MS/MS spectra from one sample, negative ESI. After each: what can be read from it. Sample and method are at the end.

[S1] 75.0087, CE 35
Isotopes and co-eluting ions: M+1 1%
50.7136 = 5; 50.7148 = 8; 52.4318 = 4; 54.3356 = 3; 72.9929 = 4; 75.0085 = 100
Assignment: Composition C2H3O3-; not identified further. This scan alone may not settle the call. Eluted at 48 s.

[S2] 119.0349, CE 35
59.0135 = 100 <C2H3O2->
Assignment: Composition C4H7O4-; not identified further. The spectrum may be mixed. Eluted at 49 s.

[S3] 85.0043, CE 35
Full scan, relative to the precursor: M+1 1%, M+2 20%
50.4785 = 1; 52.3532 = 1; 57.1489 = 1; 57.9932 = 7 <CNO2->; 68.0013 = 1 <C2N2O-•>; 79.7644 = 1; 85.0041 = 100 <precursor>
Assignment: Likely formula C2H2N2O2 ([M-H]-, ion C2HN2O2-). Eluted at 49 s.
Structure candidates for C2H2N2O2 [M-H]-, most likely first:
0.50 1-cyano-N-hydroxyformamide, N#CC(=O)NO
0.07 Furoxan, [O-][n+]1ccno1
0.43 none of these

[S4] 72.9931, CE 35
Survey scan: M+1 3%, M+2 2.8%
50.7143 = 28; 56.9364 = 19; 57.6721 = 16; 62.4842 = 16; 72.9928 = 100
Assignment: Composition C2HO3-; not identified further. Possibly formed in the source. Eluted at 49 s.

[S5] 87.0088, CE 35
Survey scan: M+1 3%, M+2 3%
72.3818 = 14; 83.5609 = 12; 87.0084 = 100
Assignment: Composition C3H3O3-; not identified further. This scan alone may not settle the call. Eluted at 49 s.

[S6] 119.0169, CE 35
59.0135 = 100 <C2H3O2->
Assignment: Likely formula C4H8O2S ([M-H]-, ion C4H7O2S-). This scan alone may not settle the call. The spectrum may be mixed. Eluted at 51 s.
Structure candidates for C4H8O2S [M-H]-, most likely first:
0.25 3-(Methylthio)propionic acid, CSCCC(=O)O
0.03 2-sulfanylethyl acetate, CC(=O)OCCS
0.72 none of these

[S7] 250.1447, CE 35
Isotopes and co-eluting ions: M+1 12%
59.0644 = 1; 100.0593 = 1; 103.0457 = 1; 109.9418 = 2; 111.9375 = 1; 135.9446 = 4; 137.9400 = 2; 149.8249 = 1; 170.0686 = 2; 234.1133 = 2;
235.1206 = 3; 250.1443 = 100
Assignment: Composition C14H20NO3-; not identified further. This scan alone may not settle the call. Eluted at 52 s.

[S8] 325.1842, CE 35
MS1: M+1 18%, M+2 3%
170.0040 = 2; 183.0119 = 56 <C8H7O3S->; 184.0196 = 1; 197.0276 = 2; 325.1837 = 100 <precursor>
Assignment: Tentatively 4-dodecan-6-ylbenzenesulfonic acid, CCCCCCC(CCCCC)c1ccc(S(=O)(=O)O)cc1 or a related isomer (C18H30O3S, [M-H]-). Class: Benzene and substituted derivatives. Eluted at 52 s.
Structure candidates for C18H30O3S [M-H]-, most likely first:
0.30 4-dodecan-3-ylbenzenesulfonic acid, CCCCCCCCCC(CC)c1ccc(S(=O)(=O)O)cc1
0.09 4-dodecan-2-ylbenzenesulfonic acid, CCCCCCCCCCC(C)c1ccc(S(=O)(=O)O)cc1
0.03 4-dodecan-6-ylbenzenesulfonic acid, CCCCCCC(CCCCC)c1ccc(S(=O)(=O)O)cc1
0.03 4-(4,6,8-trimethylnonan-3-yl)benzenesulfonic acid, CCC(c1ccc(S(=O)(=O)O)cc1)C(C)CC(C)CC(C)C
0.55 none of these

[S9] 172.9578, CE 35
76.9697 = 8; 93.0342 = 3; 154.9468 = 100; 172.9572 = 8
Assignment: Tentative formulas, best first: C5H2ClN2OS- (55% of fragment height). Neutral losses: H2O to 154.9468. Eluted at 53 s.

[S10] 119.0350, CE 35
59.0136 = 100 <C2H3O2->
Assignment: Composition C4H7O4-; not identified further. This scan alone may not settle the call. The spectrum may be mixed. Eluted at 54 s.

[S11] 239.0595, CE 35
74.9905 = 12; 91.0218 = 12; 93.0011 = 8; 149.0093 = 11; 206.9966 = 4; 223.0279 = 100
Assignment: Tentative formulas, best first: C8H15O6S- (79% of fragment height). Eluted at 54 s.

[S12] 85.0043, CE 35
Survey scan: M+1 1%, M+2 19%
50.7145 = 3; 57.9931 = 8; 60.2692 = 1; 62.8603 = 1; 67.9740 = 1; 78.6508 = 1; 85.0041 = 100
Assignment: Composition C2HN2O2-; not identified further. This scan alone may not settle the call. Eluted at 54 s.

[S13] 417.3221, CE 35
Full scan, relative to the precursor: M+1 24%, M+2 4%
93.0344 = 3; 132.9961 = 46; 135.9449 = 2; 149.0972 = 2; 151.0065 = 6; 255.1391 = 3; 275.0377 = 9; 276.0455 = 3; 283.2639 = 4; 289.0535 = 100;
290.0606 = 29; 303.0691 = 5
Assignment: Tentative composition C23H45O6-. This scan alone may not settle the call. Eluted at 54 s.

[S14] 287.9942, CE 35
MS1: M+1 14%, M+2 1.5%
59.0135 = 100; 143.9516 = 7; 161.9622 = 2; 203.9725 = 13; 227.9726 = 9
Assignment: Tentative formulas, best first: C8H8N3O5P2- (100% of fragment height). The first would be C8H9N3O5P2 as [M-H]-. Under C8H8N3O5P2-: peaks explained: 227.9726 C6H4N3O3P2-, 203.9725 C4H4N3O3P2-, 59.0135 C2H3O2-. Eluted at 55 s.

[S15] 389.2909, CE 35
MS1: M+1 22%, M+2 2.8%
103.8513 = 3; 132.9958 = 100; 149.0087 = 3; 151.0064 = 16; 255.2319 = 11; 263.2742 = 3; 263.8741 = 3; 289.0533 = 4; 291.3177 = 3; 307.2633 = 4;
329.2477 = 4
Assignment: Tentative composition C21H41O6-. This scan alone may not settle the call. Eluted at 55 s.

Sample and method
Organism or sample type: Homo sapiens
Acquired on: Thermo Orbitrap Fusion Lumos Tribrid
Run details: method: HILIC negative mode; material: pre-infusion CD19 CAR-T cells; clinical group: leukemia; sample source: CAR-T cells; outcome: Short term responders
Title: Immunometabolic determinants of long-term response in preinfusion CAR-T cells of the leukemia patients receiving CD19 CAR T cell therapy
